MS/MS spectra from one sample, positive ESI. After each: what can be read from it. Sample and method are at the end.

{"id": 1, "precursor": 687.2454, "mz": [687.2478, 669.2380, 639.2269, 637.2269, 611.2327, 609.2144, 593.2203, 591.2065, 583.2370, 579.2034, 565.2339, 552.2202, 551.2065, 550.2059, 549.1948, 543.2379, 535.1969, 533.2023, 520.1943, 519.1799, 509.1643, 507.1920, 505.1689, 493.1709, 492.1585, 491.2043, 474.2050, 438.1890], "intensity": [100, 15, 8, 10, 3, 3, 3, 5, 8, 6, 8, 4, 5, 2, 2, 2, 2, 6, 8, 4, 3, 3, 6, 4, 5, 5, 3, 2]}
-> Ranked ion formulas (unconfirmed): C34H40N4NaO8S+, score 0.37. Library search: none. Energy setting: 27.5.

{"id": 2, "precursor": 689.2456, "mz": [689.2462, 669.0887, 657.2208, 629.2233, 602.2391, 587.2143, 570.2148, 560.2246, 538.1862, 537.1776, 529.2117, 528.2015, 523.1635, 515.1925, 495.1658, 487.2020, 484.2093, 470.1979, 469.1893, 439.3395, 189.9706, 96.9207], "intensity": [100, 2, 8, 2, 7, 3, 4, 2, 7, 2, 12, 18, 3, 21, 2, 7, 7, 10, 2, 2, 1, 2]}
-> Mass differences fit CH4O to 657.2208. Ranked ion formulas (unconfirmed): C35H37N4O11+, score 0.09. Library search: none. Energy setting: 27.5.

{"id": 3, "precursor": 685.3942, "mz": [685.3936, 667.3830, 437.3407, 419.3308, 401.3204, 237.1635, 197.1324, 187.1483, 173.1325, 171.1170, 159.1172, 157.1015, 145.1013, 133.1014, 127.0392, 121.1016, 119.0859, 109.1016, 109.0288, 107.0859, 105.0705, 95.0861, 93.0707, 85.0292, 81.0706, 81.0341, 69.0343, 67.0551], "intensity": [100, 31, 24, 89, 34, 15, 14, 15, 17, 15, 16, 18, 19, 15, 26, 17, 24, 52, 19, 22, 15, 37, 14, 30, 18, 15, 19, 15], "ann": ["precursor", "C39H55O9+ (H2O lost)", "C30H45O2+", "C30H43O+", "C30H41+", "C18H21+", "C15H17+", "C14H19+", "C13H17+", "C13H15+", "C12H15+", "C12H13+", "C11H13+", "C10H13+", "C6H7O3+", "C9H13+", "C9H11+", "C8H13+", "C6H5O2+", "C8H11+", "C8H9+", "C7H11+", "C7H9+", "C4H5O2+", "C6H9+", "C5H5O+", "C4H5O+", "C5H7+"]}
-> Tentative composition C39H57O10+. (p = 0.79). Energy setting: 27.5.

{"id": 4, "precursor": 693.3688, "mz": [513.3047, 351.2529, 277.2164, 179.1432, 163.1117, 161.1326, 151.1119, 147.1170, 135.1171, 133.1015, 121.1013, 119.0860, 107.0859, 105.0703, 99.0810, 95.0863, 93.0704, 91.0547, 83.0862, 81.0706, 79.0550, 71.0864, 69.0706, 67.0552], "intensity": [6, 100, 12, 14, 5, 11, 14, 5, 8, 4, 5, 6, 7, 7, 23, 6, 10, 5, 5, 7, 7, 31, 4, 6], "ann": ["", "C21H35O4+", "C18H29O2+", "C12H19O+", "C11H15O+", "C12H17+", "C10H15O+", "C11H15+", "C10H15+", "C10H13+", "C9H13+", "C9H11+", "C8H11+", "C8H9+", "C6H11O+", "C7H11+", "C7H9+", "C7H7+", "C6H11+", "C6H9+", "C6H7+", "C5H11+", "C5H9+", "C5H7+"]}
-> Tentative composition C33H57O15+. (p = 0.63). Energy setting: 27.5.

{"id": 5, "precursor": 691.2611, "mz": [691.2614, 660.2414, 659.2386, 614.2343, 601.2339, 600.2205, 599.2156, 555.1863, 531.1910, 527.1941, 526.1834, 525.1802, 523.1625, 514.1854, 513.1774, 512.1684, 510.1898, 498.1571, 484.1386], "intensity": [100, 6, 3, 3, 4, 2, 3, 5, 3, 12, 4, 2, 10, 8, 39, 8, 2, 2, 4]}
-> Ranked ion formulas (unconfirmed): C35H39N4O11+, score 0.31. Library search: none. Energy setting: 27.5.

{"id": 6, "precursor": 685.2862, "mz": [685.2877, 653.2608, 635.2475, 533.2155, 528.2153, 517.2265, 491.2092, 489.1811], "intensity": [14, 100, 4, 6, 4, 11, 5, 7], "ann": ["precursor", "C36H37N4O8+ (CH4O lost)", "", "", "", "C34H31NO4+•", "C30H27N4O3+", "C31H25N2O4+"]}
-> Tentative composition C37H41N4O9+. (p = 0.63). Energy setting: 27.5.

{"id": 7, "precursor": 685.3944, "mz": [685.3954, 667.3849, 419.3308, 401.3207, 291.2109, 265.1944, 253.1952, 237.1645, 185.1329, 183.1171, 171.1170, 159.1165, 145.1016, 133.1013, 127.0392, 121.1013, 119.0858, 109.1016, 109.0289, 107.0859, 105.0703, 95.0862, 93.0705, 85.0292, 81.0707, 69.0708, 69.0344, 67.0552], "intensity": [100, 49, 98, 65, 26, 19, 17, 19, 17, 19, 26, 28, 31, 29, 34, 21, 49, 43, 21, 33, 20, 55, 22, 31, 30, 18, 24, 23], "ann": ["precursor", "C39H55O9+ (H2O lost)", "C30H43O+", "C30H41+", "C22H27+", "", "C19H25+", "C18H21+", "C14H17+", "C14H15+", "C13H15+", "C12H15+", "C11H13+", "C10H13+", "C6H7O3+", "C9H13+", "C9H11+", "C8H13+", "C6H5O2+", "C8H11+", "C8H9+", "C7H11+", "C7H9+", "C4H5O2+", "C6H9+", "C5H9+", "C4H5O+", "C5H7+"]}
-> Tentative composition C39H57O10+. (p = 0.79). Energy setting: 27.5.

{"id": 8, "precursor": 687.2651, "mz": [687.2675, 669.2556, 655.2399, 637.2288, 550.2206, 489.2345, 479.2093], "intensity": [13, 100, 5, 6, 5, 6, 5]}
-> Mass differences fit H2O to 669.2556. Ranked ion formulas (unconfirmed): C33H40FN4O11+, score 0.76; C36H39N4O10+, score 0.15; C33H45ClN2NaO10+, score 0.08. The first would be C33H39FN4O11 as [M+H]+. Assuming C33H40FN4O11+: fragments: 669.2556 C33H38FN4O10+, 655.2399 C32H36FN4O10+. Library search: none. Energy setting: 27.5.

{"id": 9, "precursor": 689.2446, "mz": [689.2437, 661.2521, 657.2191, 643.2414, 633.2576, 630.2261, 629.2219, 602.2374, 601.2361, 587.2100, 574.2429, 570.2079, 569.2063, 555.1863, 538.1837, 528.1552, 527.1516, 523.1611, 515.1914, 510.1867, 501.1773, 487.2010, 486.1923, 483.1660, 458.1556, 456.1767, 455.1715, 428.1861], "intensity": [100, 14, 24, 8, 8, 8, 19, 84, 10, 9, 13, 27, 5, 10, 14, 8, 17, 5, 16, 6, 6, 20, 7, 83, 8, 9, 90, 22], "ann": ["precursor", "C34H37N4O10+ (CO lost)", "C34H33N4O10+ (CH4O lost)", "C34H35N4O9+ (CH2O2 lost)", "C33H37N4O9+ (C2O2 lost)", "", "", "", "", "", "", "C28H32N3O10+", "", "C29H31O11+", "C27H28N3O9+", "", "", "", "C27H31O10+", "C26H28N3O8+", "", "C32H27N2O3+", "C29H28NO6+", "", "C22H24N3O8+", "", "", "C27H26NO4+"]}
-> Tentative composition C35H37N4O11+. (p = 0.81). Energy setting: 27.5.

{"id": 10, "precursor": 683.4488, "mz": [683.4482, 581.2744, 553.2798, 405.2246, 349.1986, 137.0600, 95.0862, 93.0703, 81.0708, 67.0553], "intensity": [100, 1, 1, 6, 22, 3, 3, 1, 3, 3], "ann": ["precursor", "", "", "C21H34NaO6+", "C18H30NaO5+", "C8H9O2+", "C7H11+", "C7H9+", "C6H9+", "C5H7+"]}
-> Likely formula C39H64O8 ([M+Na]+, ion C39H64NaO8+). (p = 0.71). Energy setting: 27.5.
Ranked candidates for C39H64O8 [M+Na]+: CCC=CCC=CCC=CCCCCCCCC(=O)OCC(O)COC(=O)CC=CCC1C(O)CC(O)C1C=CC(O)CCCCC (in silico): 8%; CCC=CCC=CCC=CCCCCCCCC(=O)OC(CO)COC(=O)CC=CCC1C(O)CC(O)C1C=CC(O)CCCCC (in silico): 7%; CCC=CCC=CCC=CCCCCCCCC(=O)OCC(CO)OC(=O)CC=CCC1C(O)CC(O)C1C=CC(O)CCCCC (in silico): 3%; other: 82%

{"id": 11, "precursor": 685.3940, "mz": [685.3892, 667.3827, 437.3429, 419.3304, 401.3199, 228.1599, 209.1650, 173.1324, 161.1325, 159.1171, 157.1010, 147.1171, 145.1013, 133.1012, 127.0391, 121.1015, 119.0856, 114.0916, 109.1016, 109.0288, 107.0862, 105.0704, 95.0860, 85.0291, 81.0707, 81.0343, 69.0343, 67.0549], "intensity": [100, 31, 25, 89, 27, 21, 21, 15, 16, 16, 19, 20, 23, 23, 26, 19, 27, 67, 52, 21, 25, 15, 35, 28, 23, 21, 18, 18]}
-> Fragments with one fitting formula: 173.1324 C13H17+, 161.1325 C12H17+, 159.1171 C12H15+, 157.1010 C12H13+, 147.1171 C11H15+, 145.1013 C11H13+, 133.1012 C10H13+, 127.0391 C6H7O3+, 121.1015 C9H13+, 119.0856 C9H11+, 114.0916 C6H12NO+, 109.1016 C8H13+, 109.0288 C6H5O2+, 107.0862 C8H11+, 105.0704 C8H9+, 95.0860 C7H11+, 85.0291 C4H5O2+, 67.0549 C5H7+. Ranked ion formulas (unconfirmed): C41H51F2N4O3+, score 0.44. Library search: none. Energy setting: 27.5.

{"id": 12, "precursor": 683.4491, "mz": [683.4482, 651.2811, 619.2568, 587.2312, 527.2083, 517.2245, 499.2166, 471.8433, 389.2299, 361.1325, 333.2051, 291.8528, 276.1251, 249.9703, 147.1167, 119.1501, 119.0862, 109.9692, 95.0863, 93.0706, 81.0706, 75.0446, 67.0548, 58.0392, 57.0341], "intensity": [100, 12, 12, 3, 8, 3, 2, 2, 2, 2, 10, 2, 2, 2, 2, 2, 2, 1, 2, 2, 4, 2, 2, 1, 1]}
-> Fragments with one fitting formula: 147.1167 C11H15+, 119.0862 C9H11+, 81.0706 C6H9+, 75.0446 C3H7O2+, 67.0548 C5H7+, 57.0341 C3H5O+. No confident formula. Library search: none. Energy setting: 27.5.

{"id": 13, "precursor": 685.3943, "mz": [685.3944, 667.3835, 437.3417, 419.3307, 401.3195, 187.1480, 185.1327, 173.1326, 171.1169, 161.1323, 159.1167, 157.1010, 147.1170, 145.1012, 133.1013, 127.0393, 121.1015, 119.0858, 109.1016, 109.0286, 107.0860, 105.0702, 95.0861, 93.0704, 85.0291, 81.0705, 69.0344, 67.0551], "intensity": [98, 32, 26, 100, 36, 13, 13, 12, 16, 12, 15, 15, 15, 18, 19, 23, 18, 27, 50, 19, 22, 15, 35, 12, 22, 22, 15, 16], "ann": ["precursor", "C39H55O9+ (H2O lost)", "C30H45O2+", "C30H43O+", "C30H41+", "C14H19+", "C14H17+", "C13H17+", "C13H15+", "C12H17+", "C12H15+", "C12H13+", "C11H15+", "C11H13+", "C10H13+", "C6H7O3+", "C9H13+", "C9H11+", "C8H13+", "C6H5O2+", "C8H11+", "C8H9+", "C7H11+", "C7H9+", "C4H5O2+", "C6H9+", "C4H5O+", "C5H7+"]}
-> Tentative composition C39H57O10+. (p = 0.79). Energy setting: 27.5.

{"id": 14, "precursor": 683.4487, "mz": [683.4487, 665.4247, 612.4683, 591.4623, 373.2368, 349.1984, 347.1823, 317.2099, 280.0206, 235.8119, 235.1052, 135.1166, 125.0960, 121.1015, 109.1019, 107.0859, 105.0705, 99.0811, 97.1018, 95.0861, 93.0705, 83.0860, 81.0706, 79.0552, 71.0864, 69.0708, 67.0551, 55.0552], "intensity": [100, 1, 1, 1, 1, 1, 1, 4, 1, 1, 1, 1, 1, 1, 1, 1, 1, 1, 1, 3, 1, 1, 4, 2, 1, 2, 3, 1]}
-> Fragments with one fitting formula: 135.1166 C10H15+, 125.0960 C8H13O+, 121.1015 C9H13+, 109.1019 C8H13+, 107.0859 C8H11+, 105.0705 C8H9+, 99.0811 C6H11O+, 97.1018 C7H13+, 95.0861 C7H11+, 93.0705 C7H9+, 83.0860 C6H11+. No confident formula. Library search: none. Energy setting: 27.5.

{"id": 15, "precursor": 683.3784, "mz": [683.3777, 665.3694, 435.3263, 417.3150, 215.1431, 187.1479, 173.1326, 173.0961, 159.1164, 157.1011, 147.1170, 145.1012, 133.1014, 131.0856, 127.0391, 121.1018, 119.0860, 109.1018, 109.0288, 107.0861, 105.0704, 95.0860, 93.0705, 85.0290, 81.0707, 81.0342, 69.0344, 67.0551], "intensity": [100, 30, 39, 37, 38, 30, 15, 15, 15, 16, 15, 28, 18, 12, 27, 16, 25, 27, 17, 21, 14, 24, 12, 20, 15, 18, 14, 13], "ann": ["precursor", "C39H53O9+ (H2O lost)", "C30H43O2+", "C30H41O+", "C15H19O+", "C14H19+", "C13H17+", "C12H13O+", "C12H15+", "C12H13+", "C11H15+", "C11H13+", "C10H13+", "C10H11+", "C6H7O3+", "C9H13+", "C9H11+", "C8H13+", "C6H5O2+", "C8H11+", "C8H9+", "C7H11+", "C7H9+", "C4H5O2+", "C6H9+", "C5H5O+", "C4H5O+", "C5H7+"]}
-> Tentative composition C39H55O10+. (p = 0.61). Energy setting: 27.5.

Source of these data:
Organism listed for the study: Astragalus membranaceus
Instrument: Q Exactive
Project: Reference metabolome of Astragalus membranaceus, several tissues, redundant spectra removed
